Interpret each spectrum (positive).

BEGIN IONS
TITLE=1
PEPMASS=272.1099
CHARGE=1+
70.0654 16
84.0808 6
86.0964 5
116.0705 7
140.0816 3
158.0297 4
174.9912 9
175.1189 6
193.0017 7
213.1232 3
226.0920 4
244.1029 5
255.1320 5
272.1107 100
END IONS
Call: Best ion formula, uncertain: C10H19NNaO6+. This ion alone may not settle the call. Observed at 0.4 min.

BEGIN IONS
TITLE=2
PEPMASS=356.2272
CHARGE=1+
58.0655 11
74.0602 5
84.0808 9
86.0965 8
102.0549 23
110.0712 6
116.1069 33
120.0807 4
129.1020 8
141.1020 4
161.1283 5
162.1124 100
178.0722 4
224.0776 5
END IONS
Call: By mass alone: 102.0549 C4H8NO2+, 86.0965 C5H12N+, 84.0808 C5H10N+, 74.0602 C3H8NO+, 58.0655 C3H8N+. Tentative formulas, best first: C15H34NO8+ (score 0.24, explains 64%). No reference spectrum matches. Observed at 0.5 min.

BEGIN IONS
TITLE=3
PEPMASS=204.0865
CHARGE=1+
60.0448 14 C2H6NO+
84.0444 28 C4H6NO+
86.0964 95 C5H12N+
96.0443 11 C5H6NO+
98.0600 13 C5H8NO+
126.0549 54 C6H8NO2+ (loss of C2H6O3)
132.1018 26 C6H14NO2+ (loss of C2O3)
138.0549 100 C7H8NO2+ (loss of CH6O3)
144.0654 39 C6H10NO3+ (loss of C2H4O2)
158.1175 30
168.0654 12 C8H10NO3+ (loss of 2 H2O)
174.9913 18
187.0086 44
193.0017 13
END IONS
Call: Tentatively N-acetylglucosamine, CC(=O)NC1C(O)OC(CO)C(O)C1O or a related isomer (C8H15NO6, [M+H-H2O]+). Observed at 0.4 min.
Ranked candidates for C8H15NO6 [M+H-H2O]+: N-acetylglucosamine, CC(=O)NC1C(O)OC(CO)C(O)C1O: 0.16; N-Acetyl-D-Mannosamine, CC(=O)NC(C=O)C(O)C(O)C(O)CO: 0.05; CC(=O)NC1C(O)C(O)OC(CO)C1O: 0.04; not listed: 0.75

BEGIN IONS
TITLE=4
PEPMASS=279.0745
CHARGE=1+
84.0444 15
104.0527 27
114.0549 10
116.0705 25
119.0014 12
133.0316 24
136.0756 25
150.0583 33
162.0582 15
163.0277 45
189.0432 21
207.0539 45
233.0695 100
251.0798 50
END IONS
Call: Mass differences fit CO to 251.0798, CH2O2 to 233.0695. By mass alone: 116.0705 C5H10NO2+, 114.0549 C5H8NO2+, 84.0444 C4H6NO+. No confident formula. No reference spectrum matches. Observed at 0.4 min.

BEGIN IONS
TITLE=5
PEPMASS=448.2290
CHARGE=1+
72.0810 26 C4H10N+
116.0705 73 C5H10NO2+
122.0600 18 C7H8NO+
150.0911 19 C9H12NO+
170.0810 33 C8H12NO3+
216.1230 66 C10H18NO4+
221.1284 97 C12H17N2O2+
249.1230 100
251.1386 21 C13H19N2O3+
265.1177 21
269.1490 50 C13H21N2O4+
279.1333 27
297.1432 25 C14H21N2O5+
364.1865 84 C18H26N3O5+ (loss of CH8O4)
END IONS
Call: C19H34N3O9+; most likely C19H33N3O9 as [M+H]+. No structure assigned. Observed at 0.5 min.
Ranked candidates for C19H33N3O9 [M+H]+: CC(NC(=O)C(NCC(=O)C(O)C(O)C(O)CO)C(C)C)C(=O)N1CCCC1C(=O)O (in silico): 0.18; not listed: 0.82

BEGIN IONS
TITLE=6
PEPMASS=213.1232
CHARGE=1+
70.0654 100 C4H8N+
84.0808 6 C5H10N+
86.0964 4 C5H12N+
89.0597 36 C4H9O2+
113.9636 20
116.0705 29 C5H10NO2+ (loss of C5H7NO)
131.9741 9
133.0858 14
195.1235 15
213.1233 47 C10H17N2O3+ (precursor)
END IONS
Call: Tentatively Pro-Pro, O=C(O)C1CCCN1C(=O)C1CCCN1 or a related isomer (C10H16N2O3, [M+H]+). Observed at 0.4 min.
Ranked candidates for C10H16N2O3 [M+H]+: Pro-Pro, O=C(O)C1CCCN1C(=O)C1CCCN1: 0.50; not listed: 0.50

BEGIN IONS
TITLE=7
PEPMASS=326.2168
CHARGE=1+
86.0965 77 C5H12N+
89.0597 71 C4H9O2+
107.0702 7 C4H11O3+
132.1019 75 C6H14NO2+
133.0859 36
151.0964 6 C6H15O4+
177.1122 7 C8H17O4+
195.1226 100 C8H19O5+
196.1259 4
END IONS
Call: Best ion formula, uncertain: C14H32NO7+. This ion alone may not settle the call. Observed at 0.4 min.

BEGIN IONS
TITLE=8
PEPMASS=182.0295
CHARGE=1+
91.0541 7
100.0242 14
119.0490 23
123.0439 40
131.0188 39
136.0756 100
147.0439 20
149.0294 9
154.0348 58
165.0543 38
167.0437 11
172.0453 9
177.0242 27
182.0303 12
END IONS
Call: Mass differences fit CO to 154.0348. No confident formula. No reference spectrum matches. Observed at 0.4 min.

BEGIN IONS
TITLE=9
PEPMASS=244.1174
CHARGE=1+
84.0808 16 C5H10N+
86.0964 12 C5H12N+
100.0756 77 C5H10NO+
112.0756 25 C6H10NO+
114.0913 48 C6H12NO+
116.0705 13 C5H10NO2+
127.0500 27
174.9912 18
193.0018 16
196.0966 13 C10H14NO3+ (loss of CH4O2)
197.0917 16
208.0967 66 C11H14NO3+ (loss of 2 H2O)
226.1072 27 C11H16NO4+ (loss of H2O)
244.1174 100 C11H18NO5+ (precursor)
END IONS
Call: Best ion formula, uncertain: C11H18NO5+. Observed at 0.4 min.

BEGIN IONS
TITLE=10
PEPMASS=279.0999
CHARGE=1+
56.0499 20 C3H6N+
84.0444 39 C4H6NO+
104.0527 74 C4H10NS+
116.0705 34 C5H10NO2+
130.0498 17 C5H8NO3+
133.0316 69 C5H9O2S+
136.0756 33 C8H10NO+
150.0583 100 C5H12NO2S+
163.0276 35
189.0432 18
207.0538 36
233.0694 92
251.0798 46
279.1003 9 C10H19N2O5S+ (precursor)
END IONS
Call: Likely gamma-Glutamylmethionine, CSCCC(NC(=O)CCC(N)C(=O)O)C(=O)O or a close isomer (C10H18N2O5S, [M+H]+). Likely class: Carboxylic acids and derivatives. Observed at 0.5 min.
Ranked candidates for C10H18N2O5S [M+H]+: gamma-Glutamylmethionine, CSCCC(NC(=O)CCC(N)C(=O)O)C(=O)O: 0.37; not listed: 0.63

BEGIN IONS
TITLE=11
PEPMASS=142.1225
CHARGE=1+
56.9652 6
69.0701 5 C5H9+ (loss of C3H7NO)
72.0810 5 C4H10N+ (loss of C4H6O)
84.0808 100 C5H10N+ (loss of C3H6O)
86.0600 4 C4H8NO+ (loss of C4H8)
86.0964 14 C5H12N+ (loss of C3H4O)
100.0242 8
113.9636 9
119.0186 20
123.0551 5
137.0294 4
142.1226 21 C8H16NO+ (precursor)
END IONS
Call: Best ion formula, uncertain: C8H16NO+. Observed at 0.4 min.

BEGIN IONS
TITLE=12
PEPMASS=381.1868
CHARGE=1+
86.0965 25 C5H12N+
104.0528 32
114.0549 41 C5H8NO2+
132.1019 17 C6H14NO2+
159.0764 16 C6H11N2O3+
162.0583 22
173.1284 22 C8H17N2O2+
201.1230 20 C9H17N2O3+
216.0866 34 C9H14NO5+
219.1337 23 C9H19N2O4+
233.0951 20
264.0896 22
297.1436 100 C14H21N2O5+ (loss of CH8O4)
299.1051 21
END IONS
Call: C15H29N2O9+; most likely C15H28N2O9 as [M+H]+. No structure assigned. This scan alone may not settle the call. Observed at 0.5 min.

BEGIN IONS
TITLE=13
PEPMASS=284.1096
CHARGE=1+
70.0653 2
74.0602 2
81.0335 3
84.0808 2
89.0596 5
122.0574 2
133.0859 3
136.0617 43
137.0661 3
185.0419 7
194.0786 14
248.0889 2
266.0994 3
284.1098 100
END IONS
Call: By mass alone: 89.0596 C4H9O2+, 84.0808 C5H10N+. No confident formula. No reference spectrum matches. Observed at 0.5 min.

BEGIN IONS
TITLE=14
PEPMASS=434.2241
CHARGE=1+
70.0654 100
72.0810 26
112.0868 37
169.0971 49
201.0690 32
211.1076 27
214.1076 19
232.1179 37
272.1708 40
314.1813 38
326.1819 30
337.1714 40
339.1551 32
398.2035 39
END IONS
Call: Mass differences fit 2 H2O to 398.2035, C6H10O5 to 272.1708. By mass alone: 72.0810 C4H10N+, 70.0654 C4H8N+. No confident formula. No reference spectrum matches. Observed at 0.4 min.

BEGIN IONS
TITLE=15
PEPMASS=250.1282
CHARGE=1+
60.0448 5 C2H6NO+
72.0810 6 C4H10N+
84.0444 24 C4H6NO+
84.0808 6 C5H10N+
86.0964 5 C5H12N+
96.0442 7 C5H6NO+
98.0599 8 C5H8NO+
126.0548 70 C6H8NO2+
138.0548 100 C7H8NO2+
144.0654 33 C6H10NO3+
168.0654 22 C8H10NO3+ (loss of C2H10O3)
186.0759 19 C8H12NO4+ (loss of C2H8O2)
204.0865 19 C8H14NO5+ (loss of C2H6O)
END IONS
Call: [M+H]+ of C10H19NO6; best candidate, uncertain: CCOC1OC(CO)C(O)C(O)C1NC(C)=O. Likely class: Organooxygen compounds. Observed at 0.4 min.
Ranked candidates for C10H19NO6 [M+H]+: CCOC1OC(CO)C(O)C(O)C1NC(C)=O: 0.64; not listed: 0.36

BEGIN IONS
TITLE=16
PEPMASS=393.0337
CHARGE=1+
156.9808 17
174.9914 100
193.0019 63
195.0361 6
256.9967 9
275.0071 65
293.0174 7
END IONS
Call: Tentative formulas, best first: C11H13N4O10S+ (score 0.33, explains 94%). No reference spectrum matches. Observed at 0.4 min.

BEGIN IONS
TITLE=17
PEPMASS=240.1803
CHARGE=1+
84.0808 10
84.9597 8
86.0965 6
89.0597 77 C4H9O2+
107.0702 7 C4H11O3+ (*OCCOCCO)
133.0859 40
151.0965 7 C6H15O4+ (*OCCOCCOCCO)
177.1127 7 C8H17O4+ (loss of C2H9NO)
195.1227 100 C8H19O5+ (loss of C2H7N)
196.1260 5
216.9508 4
234.9609 5
END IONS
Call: Likely 3,6,9,12-Tetraoxatetradecan-1-ol, CCOCCOCCOCCOCCO (C10H22O5, [M+NH4]+). Likely class: Organooxygen compounds. Observed at 0.4 min.
Ranked candidates for C10H22O5 [M+NH4]+: 3,6,9,12-Tetraoxatetradecan-1-ol, CCOCCOCCOCCOCCO: 0.71; not listed: 0.29

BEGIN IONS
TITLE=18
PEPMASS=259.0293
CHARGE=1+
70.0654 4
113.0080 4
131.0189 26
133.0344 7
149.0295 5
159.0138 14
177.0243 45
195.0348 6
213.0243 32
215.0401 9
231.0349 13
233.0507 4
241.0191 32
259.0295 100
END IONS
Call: Mass differences fit H2O to 241.0191, CO to 231.0349, CO2 to 215.0401, CH2O2 to 213.0243. Tentative formulas, best first: C10H12ClN2O2S+ (score 0.89, explains 66%). The first would be C10H11ClN2O2S as [M+H]+. Assuming C10H12ClN2O2S+: main product ions: 241.0191 C10H10ClN2OS+, 231.0349 C9H12ClN2OS+, 215.0401 C9H12ClN2S+, 213.0243 C9H10ClN2S+, 177.0243 C6H10ClN2S+, 70.0654 C4H8N+. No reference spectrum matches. Observed at 0.4 min.

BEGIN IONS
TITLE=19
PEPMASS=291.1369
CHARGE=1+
61.0110 7 C2H5S+
72.0810 5 C4H10N+
74.0602 6 C3H8NO+
84.0808 11 C5H10N+
86.0964 30 C5H12N+
100.0756 4 C5H10NO+
126.0912 60 C7H12NO+
128.0704 7 C6H10NO2+
131.0811 6 C5H11N2O2+
143.1178 15 C7H15N2O+
159.0765 5 C6H11N2O3+
173.1284 18 C8H17N2O2+
174.0946 100 C8H16NOS+
291.1395 45 C12H23N2O4S+ (precursor)
END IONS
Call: C12H23N2O4S+; most likely C12H22N2O4S as [M+H]+. No structure assigned. Observed at 0.5 min.
Ranked candidates for C12H22N2O4S [M+H]+: CSCCC(NC(=O)C(C)C)C(=O)NC(C)C(=O)O (in silico): 0.09; CSCCC(NC=O)C(=O)NC(CC(C)C)C(=O)O: 0.05; not listed: 0.86

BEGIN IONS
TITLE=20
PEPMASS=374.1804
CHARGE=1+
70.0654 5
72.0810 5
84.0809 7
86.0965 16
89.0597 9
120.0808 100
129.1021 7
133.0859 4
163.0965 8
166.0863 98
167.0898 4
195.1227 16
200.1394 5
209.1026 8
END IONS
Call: By mass alone: 120.0808 C8H10N+, 89.0597 C4H9O2+, 86.0965 C5H12N+, 84.0809 C5H10N+. No confident formula. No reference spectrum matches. Observed at 0.5 min.

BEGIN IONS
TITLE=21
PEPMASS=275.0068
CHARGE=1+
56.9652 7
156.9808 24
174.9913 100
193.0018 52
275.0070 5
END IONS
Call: Reads as metal adduct ion. Observed at 0.4 min.

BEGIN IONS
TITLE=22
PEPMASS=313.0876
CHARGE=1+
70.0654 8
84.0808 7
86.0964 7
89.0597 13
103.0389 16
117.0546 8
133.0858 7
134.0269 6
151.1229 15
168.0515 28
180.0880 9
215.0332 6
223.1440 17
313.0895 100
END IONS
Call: By mass alone: 117.0546 C5H9O3+, 103.0389 C4H7O3+, 89.0597 C4H9O2+, 86.0964 C5H12N+, 84.0808 C5H10N+, 70.0654 C4H8N+. No confident formula. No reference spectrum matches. Observed at 0.5 min.

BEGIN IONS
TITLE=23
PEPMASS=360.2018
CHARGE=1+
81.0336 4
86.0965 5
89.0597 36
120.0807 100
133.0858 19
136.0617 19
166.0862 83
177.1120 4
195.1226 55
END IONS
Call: By mass alone: 120.0807 C8H10N+, 89.0597 C4H9O2+. Tentative formulas, best first: C17H30NO7+ (score 0.44, explains 84%). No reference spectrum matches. Observed at 0.4 min.

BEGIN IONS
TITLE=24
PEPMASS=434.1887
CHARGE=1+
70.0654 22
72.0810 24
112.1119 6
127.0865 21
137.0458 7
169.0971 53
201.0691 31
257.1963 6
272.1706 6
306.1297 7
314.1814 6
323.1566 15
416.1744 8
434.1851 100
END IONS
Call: By mass alone: 112.1119 C7H14N+, 72.0810 C4H10N+, 70.0654 C4H8N+. No confident formula. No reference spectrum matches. Observed at 0.4 min.

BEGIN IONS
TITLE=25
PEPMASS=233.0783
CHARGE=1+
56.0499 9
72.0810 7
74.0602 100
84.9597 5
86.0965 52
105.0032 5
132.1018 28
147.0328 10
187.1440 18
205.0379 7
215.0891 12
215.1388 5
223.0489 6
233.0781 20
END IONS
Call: By mass alone: 86.0965 C5H12N+, 74.0602 C3H8NO+, 72.0810 C4H10N+, 56.0499 C3H6N+. No confident formula. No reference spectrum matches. Observed at 0.5 min.

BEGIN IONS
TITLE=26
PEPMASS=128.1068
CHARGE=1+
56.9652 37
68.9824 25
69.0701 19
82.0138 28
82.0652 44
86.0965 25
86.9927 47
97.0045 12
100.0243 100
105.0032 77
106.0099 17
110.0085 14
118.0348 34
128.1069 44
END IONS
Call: Best ion formula, uncertain: C7H14NO+. Some main peaks are unassigned, so the spectrum may be mixed. Observed at 0.4 min.

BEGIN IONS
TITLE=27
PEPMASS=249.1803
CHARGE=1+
84.0808 100 C5H10N+
86.0964 74 C5H12N+
95.0491 20 C6H7O+
129.0031 21
143.0188 24
147.0137 32
178.1225 21 C11H16NO+ (loss of H9NO3)
186.1124 25 C9H16NO3+ (loss of C2H9NO)
189.0242 24
213.1597 18 C11H21N2O2+ (loss of 2 H2O)
214.1076 19
231.1707 16 C11H23N2O3+ (loss of H2O)
232.1180 24
249.1804 23 C11H25N2O4+ (precursor)
END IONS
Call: C11H25N2O4+; most likely C11H24N2O4 as [M+H]+. No structure assigned. Observed at 0.3 min.

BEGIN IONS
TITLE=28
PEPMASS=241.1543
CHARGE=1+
58.0655 3 C3H8N+
84.0808 6 C5H10N+
86.0964 3 C5H12N+
89.0597 14
128.1069 2 C7H14NO+
131.0188 2
133.0858 7
195.1227 18
196.0970 2 C10H14NO3+ (loss of C2H7N)
196.1254 2
200.0401 2
201.0243 2
218.0870 2
241.1545 100 C12H21N2O3+ (precursor)
END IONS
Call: Best ion formula, uncertain: C12H21N2O3+. Observed at 0.4 min.

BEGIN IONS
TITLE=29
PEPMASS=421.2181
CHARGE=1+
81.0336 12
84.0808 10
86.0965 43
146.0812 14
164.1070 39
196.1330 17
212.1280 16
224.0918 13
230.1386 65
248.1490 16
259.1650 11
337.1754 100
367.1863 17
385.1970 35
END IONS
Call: Mass differences fit 2 H2O to 385.1970, 3 H2O to 367.1863, C6H10O5 to 259.1650. Tentative formulas, best first: C18H33N2O9+ (score 0.61, explains 94%). The first would be C18H32N2O9 as [M+H]+. Assuming C18H33N2O9+: fragments: 385.1970 C18H29N2O7+, 367.1863 C18H27N2O6+, 337.1754 C17H25N2O5+, 259.1650 C12H23N2O4+, 248.1490 C11H22NO5+, 230.1386 C11H20NO4+, 224.0918 C11H14NO4+, 212.1280 C11H18NO3+, 196.1330 C11H18NO2+, 164.1070 C10H14NO+, 146.0812 C6H12NO3+, 86.0965 C5H12N+, 84.0808 C5H10N+, 81.0336 C5H5O+. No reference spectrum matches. Observed at 0.5 min.

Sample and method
Organism: Homo sapiens
Mass spectrometer: Q Exactive
Study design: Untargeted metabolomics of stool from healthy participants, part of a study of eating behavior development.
Material: stool
Method: C18 RP-UHPLC, Q Exactive, positive mode
Clinical group: healthy
Extract: ethanol-water (9:1)
Dataset: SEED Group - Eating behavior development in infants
